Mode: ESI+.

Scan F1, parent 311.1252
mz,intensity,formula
136.0758,100,C8H10NO+
182.0818,39,C9H12NO3+
165.0548,35,C9H9O3+
213.1234,32,C10H17N2O3+ (loss of C4H2O3)
84.0432,30,
123.0452,17,
247.1066,15,C13H15N2O3+ (loss of CH2O2 + H2O)
83.0622,12,
98.0604,10,C5H8NO+
102.0547,9,C4H8NO2+
183.0850,7,
153.0670,7,C7H9N2O2+
202.0873,7,C12H12NO2+
110.0701,6,
84.0805,5,C5H10N+
295.1254,5,
122.0228,5,C6H4NO2+
119.0480,5,
192.0305,5,
96.0819,4,
137.0796,4,
175.1193,4,
224.1104,4,
259.1015,4,
107.0479,4,
174.0812,4,
199.0106,3,
273.1429,3,
-> Tentatively Glutamyltyrosine, NC(CCC(=O)NC(Cc1ccc(O)cc1)C(=O)O)C(=O)O or a related isomer (C14H18N2O6, [M+H]+). Likely class: Carboxylic acids and derivatives. Elutes at 1.0 min.
Structure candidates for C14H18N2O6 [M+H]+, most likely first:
Glutamyltyrosine, NC(CCC(=O)NC(Cc1ccc(O)cc1)C(=O)O)C(=O)O 0.24
alpha-Glutamyl-Tyrosine, NC(CCC(=O)O)C(=O)NC(Cc1ccc(O)cc1)C(=O)O 0.15
tyrosylglutamic acid, NC(Cc1ccc(O)cc1)C(=O)NC(CCC(=O)O)C(=O)O 0.08
other 0.53

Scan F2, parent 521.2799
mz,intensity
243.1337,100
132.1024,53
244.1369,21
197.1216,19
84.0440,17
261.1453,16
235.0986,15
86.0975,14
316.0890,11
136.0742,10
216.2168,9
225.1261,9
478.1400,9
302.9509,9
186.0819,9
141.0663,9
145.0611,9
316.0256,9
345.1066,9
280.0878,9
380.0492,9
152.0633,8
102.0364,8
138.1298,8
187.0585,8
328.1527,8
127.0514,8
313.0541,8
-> Small ions: 132.1024 C6H14NO2+, 84.0440 C4H6NO+. Elutes at 1.4 min.

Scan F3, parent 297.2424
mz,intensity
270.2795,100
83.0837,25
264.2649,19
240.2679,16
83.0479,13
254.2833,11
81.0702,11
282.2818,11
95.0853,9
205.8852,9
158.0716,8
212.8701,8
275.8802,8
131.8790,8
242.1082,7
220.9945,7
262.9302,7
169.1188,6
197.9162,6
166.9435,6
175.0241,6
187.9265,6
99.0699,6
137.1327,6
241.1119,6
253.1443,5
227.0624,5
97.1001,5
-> Tentative composition C18H33O3+. Some main peaks are unassigned, so the spectrum may be mixed. Elutes at 5.7 min.

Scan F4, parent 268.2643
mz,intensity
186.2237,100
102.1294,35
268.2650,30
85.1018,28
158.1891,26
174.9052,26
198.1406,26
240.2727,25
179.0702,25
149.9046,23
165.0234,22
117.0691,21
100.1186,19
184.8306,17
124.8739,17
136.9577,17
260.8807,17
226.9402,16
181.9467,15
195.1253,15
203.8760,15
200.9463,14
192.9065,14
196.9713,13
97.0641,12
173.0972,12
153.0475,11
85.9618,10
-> Tentative composition C17H34NO+. A better scan would help confirm this. Some main peaks are unassigned, so the spectrum may be mixed. Elutes at 5.3 min.

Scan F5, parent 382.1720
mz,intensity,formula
152.0561,100,
231.1214,21,
121.0644,12,C8H9O+
367.3422,11,
196.0482,10,
129.0513,9,
97.0280,9,C5H5O2+
131.0482,9,
221.1181,8,C13H17O3+
304.0793,8,
140.0681,8,
306.8467,8,
85.0664,8,
288.9014,8,
313.1490,8,
288.0850,7,
153.0585,7,
278.9606,7,
208.0624,7,C11H6N5+
250.9371,7,
317.0792,7,
375.9195,7,
193.9868,7,
282.8395,7,
286.9643,7,
380.1928,7,
103.0520,7,
258.9424,7,
-> Tentative composition C16H24N5O6+. Elutes at 3.2 min.

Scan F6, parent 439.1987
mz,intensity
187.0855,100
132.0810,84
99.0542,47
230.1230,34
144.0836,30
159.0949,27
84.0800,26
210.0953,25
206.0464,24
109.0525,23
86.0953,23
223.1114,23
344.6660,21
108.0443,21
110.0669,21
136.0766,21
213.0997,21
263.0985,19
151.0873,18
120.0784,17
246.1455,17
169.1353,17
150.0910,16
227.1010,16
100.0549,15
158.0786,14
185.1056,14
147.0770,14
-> Tentative composition C23H27N4O5+. Elutes at 2.6 min.

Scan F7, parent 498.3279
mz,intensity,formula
155.0818,100,C7H11N2O2+
127.0863,61,C6H11N2O+
240.1711,26,C12H22N3O2+
268.1639,21,
86.0955,20,C5H12N+
120.0830,19,
219.1510,10,
217.1325,9,
129.1022,8,C6H13N2O+
183.1512,8,
209.1296,8,C11H17N2O2+
389.1776,8,
156.0938,8,
352.1722,8,
228.1072,7,
464.2634,7,
199.0904,7,
128.0917,7,
146.0593,6,C9H8NO+
283.0748,6,
225.0060,6,
367.2367,6,
400.2108,6,
243.1176,5,C19H15+
426.2315,5,
478.1794,5,
210.1354,5,C9H16N5O+
269.1716,5,C10H25N2O6+
-> Tentative composition C24H44N5O6+. Elutes at 2.7 min.
Structure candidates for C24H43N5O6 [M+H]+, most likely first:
CCC(C)C(NC(=O)C1CCCN1C(=O)CN)C(=O)NC(C(=O)NC(CC(C)C)C(=O)O)C(C)C (in silico) 0.06
CCC(C)C(NC(=O)C(CC(C)C)NC(=O)C1CCCN1C(=O)CN)C(=O)NC(C(=O)O)C(C)C (in silico) 0.04
other 0.90

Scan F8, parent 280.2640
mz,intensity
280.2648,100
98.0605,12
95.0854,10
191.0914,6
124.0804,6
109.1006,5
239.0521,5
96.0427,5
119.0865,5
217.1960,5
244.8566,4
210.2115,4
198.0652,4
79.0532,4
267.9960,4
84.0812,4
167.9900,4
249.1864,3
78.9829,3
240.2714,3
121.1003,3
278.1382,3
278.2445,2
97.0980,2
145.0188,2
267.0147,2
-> A weak lead: FA 18:2 amide, C18H33NO, [M+H]+. Elutes at 6.9 min.

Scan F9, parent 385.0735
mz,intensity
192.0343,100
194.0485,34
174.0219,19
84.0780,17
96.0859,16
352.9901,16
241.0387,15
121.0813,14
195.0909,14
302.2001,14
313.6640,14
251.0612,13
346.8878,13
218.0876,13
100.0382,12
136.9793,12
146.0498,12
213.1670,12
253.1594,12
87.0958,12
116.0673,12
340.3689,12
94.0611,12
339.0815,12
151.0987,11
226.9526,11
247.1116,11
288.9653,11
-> No annotation. Elutes at 2.0 min.

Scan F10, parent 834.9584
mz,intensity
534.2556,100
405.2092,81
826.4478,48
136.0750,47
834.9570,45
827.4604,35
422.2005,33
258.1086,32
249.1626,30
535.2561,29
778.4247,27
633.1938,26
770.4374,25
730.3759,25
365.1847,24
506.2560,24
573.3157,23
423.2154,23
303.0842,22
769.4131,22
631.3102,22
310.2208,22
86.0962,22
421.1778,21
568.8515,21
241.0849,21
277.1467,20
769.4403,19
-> Small ions: 86.0962 C5H12N+. Elutes at 2.9 min.

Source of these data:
Species: Bacteroides fragilis
MS platform: maXis
Medium: fecal culture medium with bile salts
Strain: Bacteroides fragilis CL07T12C05
Extract: methanol
Method: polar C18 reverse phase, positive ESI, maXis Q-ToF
Material: bacterial culture
Time: 72 h anaerobic incubation
Study: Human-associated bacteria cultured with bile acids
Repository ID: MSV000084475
